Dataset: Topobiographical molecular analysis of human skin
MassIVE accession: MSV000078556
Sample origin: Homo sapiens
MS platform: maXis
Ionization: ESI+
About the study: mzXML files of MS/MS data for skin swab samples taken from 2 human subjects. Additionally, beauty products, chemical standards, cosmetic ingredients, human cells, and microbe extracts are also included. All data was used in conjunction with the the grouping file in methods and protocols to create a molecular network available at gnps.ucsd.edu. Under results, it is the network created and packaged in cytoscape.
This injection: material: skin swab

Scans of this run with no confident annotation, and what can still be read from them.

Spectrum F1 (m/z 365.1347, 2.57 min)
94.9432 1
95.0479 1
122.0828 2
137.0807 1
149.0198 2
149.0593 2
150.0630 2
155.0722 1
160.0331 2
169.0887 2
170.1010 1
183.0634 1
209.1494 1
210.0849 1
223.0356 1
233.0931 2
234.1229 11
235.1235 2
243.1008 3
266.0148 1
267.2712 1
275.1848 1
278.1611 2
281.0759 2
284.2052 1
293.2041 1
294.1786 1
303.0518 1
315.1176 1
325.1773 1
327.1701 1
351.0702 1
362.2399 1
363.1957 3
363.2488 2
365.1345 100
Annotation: Tentatively Di(propylene glycol) dibenzoate, CC(COCC(C)OC(=O)c1ccccc1)OC(=O)c1ccccc1 or a related isomer (C20H22O5, [M+Na]+). This ion alone may not settle the call.
Fragment ions: 365.1345 C20H22NaO5+ (precursor); 243.1008 C15H15O3+ (C5H7NaO2 lost); 233.0931 C15H14NaO+ (C5H8O4 lost); 149.0593 C9H9O2+; 149.0198 C6H6NaO3+; 137.0807 C5H13O4+

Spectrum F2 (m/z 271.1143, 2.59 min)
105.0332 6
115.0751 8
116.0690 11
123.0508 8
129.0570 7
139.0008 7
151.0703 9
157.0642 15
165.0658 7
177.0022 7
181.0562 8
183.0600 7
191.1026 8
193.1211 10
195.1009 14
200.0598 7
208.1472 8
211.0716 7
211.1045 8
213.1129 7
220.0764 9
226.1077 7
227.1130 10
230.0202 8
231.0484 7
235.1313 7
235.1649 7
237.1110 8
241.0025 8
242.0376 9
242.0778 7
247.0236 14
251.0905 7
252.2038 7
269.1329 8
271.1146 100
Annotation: Ion formula C11H20NaO6+; adduct and structure open. This ion alone may not settle the call.

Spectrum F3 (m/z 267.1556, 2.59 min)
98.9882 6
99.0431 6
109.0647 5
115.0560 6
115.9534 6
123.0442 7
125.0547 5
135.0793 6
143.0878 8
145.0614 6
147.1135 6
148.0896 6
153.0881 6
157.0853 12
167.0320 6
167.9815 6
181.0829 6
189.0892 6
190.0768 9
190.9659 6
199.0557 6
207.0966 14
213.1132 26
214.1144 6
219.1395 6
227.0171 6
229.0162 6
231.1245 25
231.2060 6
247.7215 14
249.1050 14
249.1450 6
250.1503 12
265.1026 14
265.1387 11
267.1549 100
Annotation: Ion formula C13H24NaO4+; adduct and structure open. A better scan would help confirm this.

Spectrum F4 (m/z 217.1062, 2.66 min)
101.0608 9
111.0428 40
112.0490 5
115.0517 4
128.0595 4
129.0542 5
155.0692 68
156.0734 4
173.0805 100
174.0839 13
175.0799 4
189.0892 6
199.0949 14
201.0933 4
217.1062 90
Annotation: [M+H]+ of C10H16O5; best candidate, uncertain: Lactone G (AA-DEG), O=C1CCCCC(=O)OCCOCCO1. A better scan would help confirm this.
Candidates for C10H16O5 [M+H]+, with the chance of each: 0.50 Lactone G (AA-DEG), O=C1CCCCC(=O)OCCOCCO1; 0.50 none of these
Fragment ions: 217.1062 C10H17O5+ (precursor); 199.0949 C10H15O4+ (H2O lost); 173.0805 C8H13O4+ (C2H4O lost); 155.0692 C8H11O3+ (C2H6O2 lost); 129.0542 C6H9O3+ (C4H8O2 lost); 115.0517 C9H7+ (CH10O5 lost); 111.0428 C6H7O2+ (C4H10O3 lost); 101.0608 C5H9O2+ (C5H8O3 lost)

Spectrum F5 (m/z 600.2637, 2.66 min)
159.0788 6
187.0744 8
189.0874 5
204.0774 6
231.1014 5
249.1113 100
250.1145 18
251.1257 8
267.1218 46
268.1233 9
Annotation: Tentatively Lyoniresinol 9'-glucoside, COc1cc(C2c3c(cc(OC)c(O)c3OC)CC(CO)C2COC2OC(CO)C(O)C(O)C2O)cc(OC)c1O or a related isomer (C28H38O13, [M+NH4]+). Class: Lignan glycosides.
Candidates for C28H38O13 [M+NH4]+, with the chance of each: 0.56 Lyoniresinol 9'-glucoside, COc1cc(C2c3c(cc(OC)c(O)c3OC)CC(CO)C2COC2OC(CO)C(O)C(O)C2O)cc(OC)c1O; 0.17 Lyoniresinol 9-glucoside, COc1cc(C2c3c(cc(OC)c(O)c3OC)CC(COC3OC(CO)C(O)C(O)C3O)C2CO)cc(OC)c1O; 0.27 none of these
Fragment ions: 267.1218 C14H19O5+; 251.1257 C14H19O4+; 249.1113 C14H17O4+; 231.1014 C14H15O3+; 187.0744 C12H11O2+; 159.0788 C11H11O+

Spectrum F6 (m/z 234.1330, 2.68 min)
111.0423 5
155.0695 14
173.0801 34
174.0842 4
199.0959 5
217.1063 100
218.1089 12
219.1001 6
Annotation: [M+NH4]+ of C10H16O5, probably Lactone G (AA-DEG), O=C1CCCCC(=O)OCCOCCO1.
Candidates for C10H16O5 [M+NH4]+, with the chance of each: 0.83 Lactone G (AA-DEG), O=C1CCCCC(=O)OCCOCCO1; 0.17 none of these
Fragment ions: 217.1063 C10H17O5+ (NH3 lost); 199.0959 C10H15O4+ (H2O + NH3 lost); 173.0801 C8H13O4+ (C2H7NO lost); 155.0695 C8H11O3+ (C2H9NO2 lost); 111.0423 C6H7O2+ (C4H13NO3 lost)

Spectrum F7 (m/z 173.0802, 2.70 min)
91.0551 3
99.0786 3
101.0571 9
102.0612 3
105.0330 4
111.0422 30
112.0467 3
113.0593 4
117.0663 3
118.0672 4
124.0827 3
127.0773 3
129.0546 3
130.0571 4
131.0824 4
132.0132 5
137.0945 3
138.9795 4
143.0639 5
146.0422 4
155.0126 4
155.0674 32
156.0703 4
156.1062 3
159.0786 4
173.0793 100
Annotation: Tentative composition C8H13O4+. A better scan would help confirm this.

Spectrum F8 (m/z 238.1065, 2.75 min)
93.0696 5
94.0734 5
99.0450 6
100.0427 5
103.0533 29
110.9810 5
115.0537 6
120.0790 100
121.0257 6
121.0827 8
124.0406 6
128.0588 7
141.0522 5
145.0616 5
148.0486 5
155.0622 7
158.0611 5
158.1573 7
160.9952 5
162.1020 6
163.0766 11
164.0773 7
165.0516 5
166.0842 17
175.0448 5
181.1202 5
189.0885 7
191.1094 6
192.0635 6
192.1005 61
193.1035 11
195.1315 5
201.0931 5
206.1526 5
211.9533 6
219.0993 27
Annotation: Tentatively N-lactoyl-phenylalanine, CC(O)C(=O)NC(Cc1ccccc1)C(=O)O or a related isomer (C12H15NO4, [M+H]+). Class: Carboxylic acids and derivatives.
Candidates for C12H15NO4 [M+H]+, with the chance of each: 0.43 N-lactoyl-phenylalanine, CC(O)C(=O)NC(Cc1ccccc1)C(=O)O; 0.06 2-[(2-methoxyacetyl)amino]-3-phenylpropanoic acid, COCC(=O)NC(Cc1ccccc1)C(=O)O; 0.03 2-(ethoxycarbonylamino)-3-phenylpropanoic acid, CCOC(=O)NC(Cc1ccccc1)C(=O)O; 0.48 none of these
Fragment ions: 192.1005 C11H14NO2+ (CH2O2 lost); 192.0635 C10H10NO3+ (C2H6O lost); 166.0842 C9H12NO2+ (C3H4O2 lost); 141.0522 C7H9O3+ (C5H7NO lost); 120.0790 C8H10N+ (C4H6O4 lost); 115.0537 C9H7+ (C3H9NO4 lost); 103.0533 C8H7+ (C4H9NO4 lost); 99.0450 C5H7O2+ (C7H9NO2 lost); 93.0696 C7H9+ (C5H7NO4 lost)

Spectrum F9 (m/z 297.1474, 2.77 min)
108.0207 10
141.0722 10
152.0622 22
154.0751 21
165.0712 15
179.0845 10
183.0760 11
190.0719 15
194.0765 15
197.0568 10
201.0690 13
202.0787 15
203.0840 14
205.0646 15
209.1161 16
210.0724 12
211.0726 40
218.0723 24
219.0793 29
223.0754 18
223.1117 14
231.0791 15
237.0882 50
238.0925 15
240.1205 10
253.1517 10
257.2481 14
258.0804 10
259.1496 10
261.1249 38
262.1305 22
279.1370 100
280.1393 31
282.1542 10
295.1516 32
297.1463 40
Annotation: Tentative composition C19H21O3+. A better scan would help confirm this.
Fragment ions: 297.1463 C19H21O3+ (precursor); 279.1370 C19H19O2+ (H2O lost); 261.1249 C19H17O+ (2 H2O lost); 237.0882 C16H13O2+ (C3H8O lost); 231.0791 C17H11O+ (C2H10O2 lost); 223.1117 C16H15O+ (C3H6O2 lost); 223.0754 C15H11O2+ (C4H10O lost); 219.0793 C16H11O+ (C3H10O2 lost); 211.0726 C14H11O2+ (C5H10O lost); 209.1161 C12H17O3+ (C7H4 lost); 203.0840 C16H11+ (C3H10O3 lost); 201.0690 C16H9+ (C3H12O3 lost); 197.0568 C13H9O2+ (C6H12O lost); 179.0845 C14H11+ (C5H10O3 lost)

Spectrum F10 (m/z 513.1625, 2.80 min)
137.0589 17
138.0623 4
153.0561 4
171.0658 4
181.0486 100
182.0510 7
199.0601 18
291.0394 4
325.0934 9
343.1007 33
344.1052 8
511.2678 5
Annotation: C23H29O13+; most likely C23H28O13 as [M+H]+. No structure assigned.
Candidates for C23H28O13 [M+H]+, with the chance of each: 0.25 COc1cc(O)cc(OC)c1OC1OC(COC(=O)c2c(OC)cc(O)cc2OC)C(O)C(O)C1O; 0.18 COc1cc(C(=O)OCC2OC(Oc3cc(O)c(OC)c(OC)c3)C(O)C(O)C2O)cc(OC)c1O; 0.05 COc1cc(C(=O)OCC2OC(Oc3c(OC)cc(O)cc3OC)C(O)C(O)C2O)cc(OC)c1O; 0.52 none of these
Fragment ions: 343.1007 C15H19O9+ (C8H10O4 lost); 325.0934 C15H17O8+ (C8H12O5 lost); 199.0601 C9H11O5+; 181.0486 C9H9O4+; 171.0658 C8H11O4+; 137.0589 C8H9O2+

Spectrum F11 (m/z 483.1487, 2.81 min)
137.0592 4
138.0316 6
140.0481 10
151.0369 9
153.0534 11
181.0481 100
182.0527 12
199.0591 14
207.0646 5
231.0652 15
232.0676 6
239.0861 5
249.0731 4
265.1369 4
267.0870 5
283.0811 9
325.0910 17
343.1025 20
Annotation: Tentatively 4-Hydroxy-2-methoxyphenol 1-O-(6-O-syringoyl)glucoside, COc1cc(O)ccc1OC1OC(COC(=O)c2cc(OC)c(O)c(OC)c2)C(O)C(O)C1O or a related isomer (C22H26O12, [M+H]+). Class: Tannins.
Candidates for C22H26O12 [M+H]+, with the chance of each: 0.20 4-Hydroxy-2-methoxyphenol 1-O-(6-O-syringoyl)glucoside, COc1cc(O)ccc1OC1OC(COC(=O)c2cc(OC)c(O)c(OC)c2)C(O)C(O)C1O; 0.18 COc1cc(OC2OC(COC(=O)c3cc(OC)c(O)c(OC)c3)C(O)C(O)C2O)ccc1O; 0.62 none of these
Fragment ions: 343.1025 C15H19O9+ (C7H8O3 lost); 325.0910 C15H17O8+ (C7H10O4 lost); 283.0811 C13H15O7+; 267.0870 C13H15O6+; 249.0731 C13H13O5+; 239.0861 C19H11+; 231.0652 C13H11O4+; 207.0646 C11H11O4+; 199.0591 C9H11O5+; 181.0481 C9H9O4+; 153.0534 C8H9O3+; 151.0369 C8H7O3+; 137.0592 C8H9O2+

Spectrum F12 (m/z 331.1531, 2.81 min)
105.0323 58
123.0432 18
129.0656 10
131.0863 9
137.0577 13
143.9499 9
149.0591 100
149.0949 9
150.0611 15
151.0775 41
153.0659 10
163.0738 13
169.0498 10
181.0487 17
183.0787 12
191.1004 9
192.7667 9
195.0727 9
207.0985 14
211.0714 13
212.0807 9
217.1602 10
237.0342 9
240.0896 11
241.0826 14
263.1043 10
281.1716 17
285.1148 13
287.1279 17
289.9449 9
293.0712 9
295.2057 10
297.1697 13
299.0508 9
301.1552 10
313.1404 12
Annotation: Tentative composition C19H23O5+.
Fragment ions: 313.1404 C19H21O4+ (H2O lost); 287.1279 C17H19O4+ (C2H4O lost); 263.1043 C18H15O2+ (CH8O3 lost); 241.0826 C15H13O3+ (C4H10O2 lost); 207.0985 C12H15O3+ (C7H8O2 lost); 183.0787 C13H11O+ (C6H12O4 lost); 181.0487 C9H9O4+ (C10H14O lost); 169.0498 C8H9O4+ (C11H14O lost); 163.0738 C10H11O2+ (C9H12O3 lost); 149.0949 C10H13O+ (C9H10O4 lost); 149.0591 C9H9O2+ (C10H14O3 lost); 137.0577 C8H9O2+ (C11H14O3 lost); 131.0863 C10H11+; 123.0432 C7H7O2+; 105.0323 C7H5O+

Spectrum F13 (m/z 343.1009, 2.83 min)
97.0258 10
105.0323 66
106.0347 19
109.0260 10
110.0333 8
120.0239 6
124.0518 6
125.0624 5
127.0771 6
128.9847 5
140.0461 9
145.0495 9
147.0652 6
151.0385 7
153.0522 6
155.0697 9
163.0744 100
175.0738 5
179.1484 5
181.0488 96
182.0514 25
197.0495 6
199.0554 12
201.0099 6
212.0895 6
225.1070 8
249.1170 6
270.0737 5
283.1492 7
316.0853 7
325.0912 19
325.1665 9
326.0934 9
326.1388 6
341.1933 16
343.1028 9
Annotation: Tentative composition C15H19O9+. May be an in-source fragment.
Fragment ions: 343.1028 C15H19O9+ (precursor); 325.0912 C15H17O8+ (H2O lost); 181.0488 C9H9O4+ (C6H10O5 lost); 175.0738 C11H11O2+ (C4H8O7 lost); 163.0744 C10H11O2+ (C5H8O7 lost); 155.0697 C8H11O3+ (C7H8O6 lost); 153.0522 C8H9O3+ (C7H10O6 lost); 151.0385 C8H7O3+ (C7H12O6 lost); 147.0652 C6H11O4+ (C9H8O5 lost); 145.0495 C6H9O4+ (C9H10O5 lost); 109.0260 C6H5O2+; 105.0323 C7H5O+

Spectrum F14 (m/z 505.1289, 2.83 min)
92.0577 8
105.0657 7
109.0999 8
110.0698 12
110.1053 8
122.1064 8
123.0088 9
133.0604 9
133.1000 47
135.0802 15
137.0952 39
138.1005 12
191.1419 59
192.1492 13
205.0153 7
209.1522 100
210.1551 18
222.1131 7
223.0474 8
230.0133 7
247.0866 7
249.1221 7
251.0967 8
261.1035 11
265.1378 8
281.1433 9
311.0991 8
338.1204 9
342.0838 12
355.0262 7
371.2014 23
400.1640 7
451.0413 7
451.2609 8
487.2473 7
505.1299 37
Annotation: Tentatively 4-Hydroxy-2-methoxyphenol 1-O-(6-O-syringoyl)glucoside, COc1cc(O)ccc1OC1OC(COC(=O)c2cc(OC)c(O)c(OC)c2)C(O)C(O)C1O or a related isomer (C22H26O12, [M+Na]+). Class: Tannins. This ion alone may not settle the call.
Fragment ions: 505.1299 C22H26NaO12+ (precursor); 249.1221 C16H18NaO+; 191.1419 C13H19O+; 137.0952 C9H13O+; 135.0802 C9H11O+; 133.1000 C10H13+; 133.0604 C7H10NaO+

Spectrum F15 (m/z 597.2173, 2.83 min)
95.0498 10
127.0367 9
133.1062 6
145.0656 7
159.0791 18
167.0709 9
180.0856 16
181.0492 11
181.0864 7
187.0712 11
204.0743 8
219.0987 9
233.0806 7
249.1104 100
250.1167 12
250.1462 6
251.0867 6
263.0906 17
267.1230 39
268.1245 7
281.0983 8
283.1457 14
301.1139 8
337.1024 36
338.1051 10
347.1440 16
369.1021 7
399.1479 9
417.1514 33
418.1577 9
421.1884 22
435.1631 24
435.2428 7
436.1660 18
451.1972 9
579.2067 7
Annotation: Tentative composition C28H37O14+.
Fragment ions: 579.2067 C28H35O13+ (H2O lost); 435.1631 C22H27O9+ (C6H10O5 lost); 417.1514 C22H25O8+ (C6H12O6 lost); 399.1479 C15H27O12+ (C13H10O2 lost); 369.1021 C13H21O12+; 347.1440 C19H23O6+; 301.1139 C10H21O10+; 283.1457 C22H19+; 281.0983 C14H17O6+; 267.1230 C14H19O5+; 263.0906 C14H15O5+; 251.0867 C20H11+; 249.1104 C14H17O4+; 233.0806 C13H13O4+; 219.0987 C13H15O3+; 181.0492 C9H9O4+; 167.0709 C9H11O3+; 159.0791 C11H11O+; 145.0656 C10H9O+; 127.0367 C6H7O3+; 95.0498 C6H7O+

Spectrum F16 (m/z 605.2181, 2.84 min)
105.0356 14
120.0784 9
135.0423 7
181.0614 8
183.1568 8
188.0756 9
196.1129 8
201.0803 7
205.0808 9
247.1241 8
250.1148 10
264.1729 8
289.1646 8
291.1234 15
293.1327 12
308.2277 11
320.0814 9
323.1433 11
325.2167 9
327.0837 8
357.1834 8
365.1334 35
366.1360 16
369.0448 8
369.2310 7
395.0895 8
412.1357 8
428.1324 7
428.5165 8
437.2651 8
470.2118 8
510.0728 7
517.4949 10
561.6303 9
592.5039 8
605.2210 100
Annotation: Tentatively Lyoniresinol 9'-glucoside, COc1cc(C2c3c(cc(OC)c(O)c3OC)CC(CO)C2COC2OC(CO)C(O)C(O)C2O)cc(OC)c1O or a related isomer (C28H38O13, [M+Na]+). A better scan would help confirm this.
Candidates for C28H38O13 [M+Na]+, with the chance of each: 0.51 Lyoniresinol 9'-glucoside, COc1cc(C2c3c(cc(OC)c(O)c3OC)CC(CO)C2COC2OC(CO)C(O)C(O)C2O)cc(OC)c1O; 0.49 none of these
Fragment ions: 605.2210 C28H38NaO13+ (precursor); 395.0895 C16H20NaO10+; 365.1334 C20H22NaO5+; 291.1234 C16H19O5+; 289.1646 C14H25O6+; 205.0808 C10H14NaO3+; 181.0614 C11H10NaO+
